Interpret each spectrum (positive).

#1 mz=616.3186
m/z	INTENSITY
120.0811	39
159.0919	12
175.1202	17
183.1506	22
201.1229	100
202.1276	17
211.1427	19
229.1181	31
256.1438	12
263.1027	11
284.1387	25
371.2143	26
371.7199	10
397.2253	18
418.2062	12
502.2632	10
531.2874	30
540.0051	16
Small ions: 159.0919 C10H11N2+, 120.0811 C8H10N+. RT 257 s.

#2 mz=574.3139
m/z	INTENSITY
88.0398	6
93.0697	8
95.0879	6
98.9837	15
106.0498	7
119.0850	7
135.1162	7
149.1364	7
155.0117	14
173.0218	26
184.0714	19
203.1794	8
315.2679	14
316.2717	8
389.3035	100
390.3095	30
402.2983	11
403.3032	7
Ion formula probably C28H49NO9P+. A better scan would help confirm this. RT 428 s.

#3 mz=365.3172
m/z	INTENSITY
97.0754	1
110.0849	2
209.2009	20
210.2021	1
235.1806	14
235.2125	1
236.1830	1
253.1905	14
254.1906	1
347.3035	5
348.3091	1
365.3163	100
Composition C22H41N2O2+; not identified further. A better scan would help confirm this. RT 431 s.

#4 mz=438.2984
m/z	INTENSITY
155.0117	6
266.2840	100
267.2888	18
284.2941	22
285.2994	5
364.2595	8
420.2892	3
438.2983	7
Ion formula probably C21H45NO6P+. A better scan would help confirm this. RT 429 s.

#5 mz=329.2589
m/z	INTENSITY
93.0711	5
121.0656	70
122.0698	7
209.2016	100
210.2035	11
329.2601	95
C21H33N2O+; most likely C21H32N2O as [M+H]+. No structure assigned. RT 336 s.
Peak formulas, by exact mass: 329.2601 C21H33N2O+ precursor | 209.2016 C13H25N2+ | 121.0656 C8H9O+ | 93.0711 C7H9+

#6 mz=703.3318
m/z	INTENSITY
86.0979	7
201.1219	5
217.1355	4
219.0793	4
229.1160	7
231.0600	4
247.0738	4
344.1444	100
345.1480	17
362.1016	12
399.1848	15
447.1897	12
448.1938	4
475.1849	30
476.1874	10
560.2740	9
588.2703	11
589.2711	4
C30H51N6O11S+; most likely C30H50N6O11S as [M+H]+. No structure assigned. RT 236 s.
Peak formulas, by exact mass: 560.2740 C27H38N5O8+ | 475.1849 C14H31N6O10S+ | 247.0738 C13H7N6+ | 229.1160 C5H17N4O6+

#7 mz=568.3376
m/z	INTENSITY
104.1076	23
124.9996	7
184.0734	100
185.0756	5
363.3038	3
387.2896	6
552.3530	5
Probably LPC 22:6, C30H50NO7P, as [M+H]+. RT 418 s.
Peak formulas, by exact mass: 387.2896 C25H39O3+ | 184.0734 C5H15NO4P+ | 124.9996 C2H6O4P+ | 104.1076 C5H14NO+

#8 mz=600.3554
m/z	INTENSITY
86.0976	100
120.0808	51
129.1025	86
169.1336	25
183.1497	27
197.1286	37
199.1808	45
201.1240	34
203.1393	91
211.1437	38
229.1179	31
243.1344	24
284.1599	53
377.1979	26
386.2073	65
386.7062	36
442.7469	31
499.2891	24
Small ions: 120.0808 C8H10N+, 86.0976 C5H12N+. RT 262 s.

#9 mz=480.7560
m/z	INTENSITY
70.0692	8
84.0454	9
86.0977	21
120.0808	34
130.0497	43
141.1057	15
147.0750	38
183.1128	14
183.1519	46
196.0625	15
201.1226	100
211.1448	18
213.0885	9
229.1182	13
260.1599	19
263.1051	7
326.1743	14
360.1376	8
Small ions: 130.0497 C5H8NO3+, 120.0808 C8H10N+, 84.0454 C4H6NO+. RT 274 s.

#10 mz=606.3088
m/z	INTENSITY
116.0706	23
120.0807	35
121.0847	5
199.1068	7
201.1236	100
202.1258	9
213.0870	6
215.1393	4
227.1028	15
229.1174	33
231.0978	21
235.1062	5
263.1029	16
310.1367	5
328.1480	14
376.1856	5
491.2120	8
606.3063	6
Small ions: 120.0807 C8H10N+, 116.0706 C5H10NO2+. RT 240 s.

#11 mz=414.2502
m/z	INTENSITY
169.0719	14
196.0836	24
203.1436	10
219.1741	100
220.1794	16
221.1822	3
No annotation. RT 359 s.

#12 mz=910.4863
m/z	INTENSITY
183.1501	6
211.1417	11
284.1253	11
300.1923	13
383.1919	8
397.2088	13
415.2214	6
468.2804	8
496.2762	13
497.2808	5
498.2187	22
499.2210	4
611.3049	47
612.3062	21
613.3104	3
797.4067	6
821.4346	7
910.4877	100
Ion formula probably C41H68N9O14+. RT 240 s.
Peak formulas, by exact mass: 910.4877 C41H68N9O14+ precursor | 821.4346 C39H61N6O13+ (C2H7N3O lost) | 797.4067 C35H57N8O13+ | 300.1923 C14H26N3O4+ | 284.1253 C12H18N3O5+ | 183.1501 C10H19N2O+

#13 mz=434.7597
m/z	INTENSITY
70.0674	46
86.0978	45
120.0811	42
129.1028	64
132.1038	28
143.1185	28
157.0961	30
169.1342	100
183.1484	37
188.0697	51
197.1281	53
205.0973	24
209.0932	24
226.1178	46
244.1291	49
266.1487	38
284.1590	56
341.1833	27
Small ions: 143.1185 C7H15N2O+, 129.1028 C6H13N2O+, 120.0811 C8H10N+. RT 230 s.

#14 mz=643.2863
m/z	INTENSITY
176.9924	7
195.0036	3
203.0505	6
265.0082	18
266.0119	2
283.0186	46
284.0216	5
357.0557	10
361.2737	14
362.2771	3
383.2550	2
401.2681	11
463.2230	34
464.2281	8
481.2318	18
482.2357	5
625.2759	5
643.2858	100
Composition C29H49NaO12P+; not identified further. RT 394 s.

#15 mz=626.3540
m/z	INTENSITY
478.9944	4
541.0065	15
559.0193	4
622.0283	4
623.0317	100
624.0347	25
Composition C32H52NO11+; not identified further. Much of the strong signal is not assigned to this ion. RT 283 s.

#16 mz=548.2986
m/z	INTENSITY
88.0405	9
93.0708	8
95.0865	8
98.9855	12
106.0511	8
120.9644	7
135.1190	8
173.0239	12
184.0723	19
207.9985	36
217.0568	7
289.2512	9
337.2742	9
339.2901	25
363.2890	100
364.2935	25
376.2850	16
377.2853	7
Composition C26H47NO9P+; not identified further. RT 413 s.

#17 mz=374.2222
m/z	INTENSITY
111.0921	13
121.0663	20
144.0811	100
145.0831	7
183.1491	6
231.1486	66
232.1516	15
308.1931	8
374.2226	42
Small ions: 144.0811 C10H10N+, 111.0921 C6H11N2+. RT 285 s.

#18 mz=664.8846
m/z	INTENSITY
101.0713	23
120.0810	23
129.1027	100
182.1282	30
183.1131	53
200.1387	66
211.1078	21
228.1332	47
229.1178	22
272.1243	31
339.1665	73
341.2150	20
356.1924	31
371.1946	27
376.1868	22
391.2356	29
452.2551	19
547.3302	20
Small ions: 120.0810 C8H10N+, 101.0713 C4H9N2O+. RT 267 s.

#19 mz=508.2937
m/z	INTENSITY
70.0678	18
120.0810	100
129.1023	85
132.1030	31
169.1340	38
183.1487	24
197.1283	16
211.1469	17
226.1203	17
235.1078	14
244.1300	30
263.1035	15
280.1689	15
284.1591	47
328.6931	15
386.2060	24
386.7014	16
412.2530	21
Small ions: 132.1030 C6H14NO2+, 120.0810 C8H10N+. RT 243 s.

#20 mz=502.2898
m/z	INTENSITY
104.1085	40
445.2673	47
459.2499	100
Probably LPE 18:1, C23H46NO7P, as [M+Na]+. RT 430 s.
Peak formulas, by exact mass: 459.2499 C21H41NaO7P+ (C2H5N lost) | 104.1085 C5H14NO+

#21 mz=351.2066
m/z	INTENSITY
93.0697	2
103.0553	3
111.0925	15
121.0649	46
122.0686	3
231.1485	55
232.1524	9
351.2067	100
Composition C22H27N2O2+; not identified further. RT 241 s.

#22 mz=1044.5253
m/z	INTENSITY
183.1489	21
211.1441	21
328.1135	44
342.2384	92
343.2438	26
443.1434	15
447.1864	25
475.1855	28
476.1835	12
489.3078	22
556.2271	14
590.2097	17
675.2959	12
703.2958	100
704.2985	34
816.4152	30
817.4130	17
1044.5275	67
Ion formula probably C49H74N9O16+. RT 287 s.
Peak formulas, by exact mass: 1044.5275 C49H74N9O16+ precursor | 342.2384 C13H28N9O2+

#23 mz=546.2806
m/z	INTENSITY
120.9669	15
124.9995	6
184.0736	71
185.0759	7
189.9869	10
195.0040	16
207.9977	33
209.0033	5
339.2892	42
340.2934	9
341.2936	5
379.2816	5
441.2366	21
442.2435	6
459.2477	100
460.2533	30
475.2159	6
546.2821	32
Composition C24H46NNaO9P+; not identified further. RT 421 s.

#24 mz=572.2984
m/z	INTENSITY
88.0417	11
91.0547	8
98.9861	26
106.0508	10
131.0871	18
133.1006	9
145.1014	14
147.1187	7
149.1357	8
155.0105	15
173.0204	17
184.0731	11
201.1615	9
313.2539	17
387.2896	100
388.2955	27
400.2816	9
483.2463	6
Tentatively the lipid LPS 22:5 (C28H46NO9P, [M+H]+). RT 410 s.
Peak formulas, by exact mass: 387.2896 C25H39O3+ | 313.2539 C22H33O+ | 184.0731 C9H12O4+• | 155.0105 C3H8O5P+ | 145.1014 C11H13+ | 131.0871 C10H11+ | 106.0508 C3H8NO3+ | 91.0547 C7H7+

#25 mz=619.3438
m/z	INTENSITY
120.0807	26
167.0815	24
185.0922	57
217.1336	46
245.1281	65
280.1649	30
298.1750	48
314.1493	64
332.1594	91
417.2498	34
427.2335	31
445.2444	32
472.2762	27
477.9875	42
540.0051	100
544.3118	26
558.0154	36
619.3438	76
Mass differences fit C2H5NO2 to 544.3118. Small ions: 120.0807 C8H10N+. RT 241 s.

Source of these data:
Source given for the study: food metagenome
MS platform: maXis
Run details: material: beef; method: C18 reversed-phase UHPLC, maXis Impact, positive mode; extract: ethanol
Data set: Sytem wide MS class 2018 FoodOmics - Full
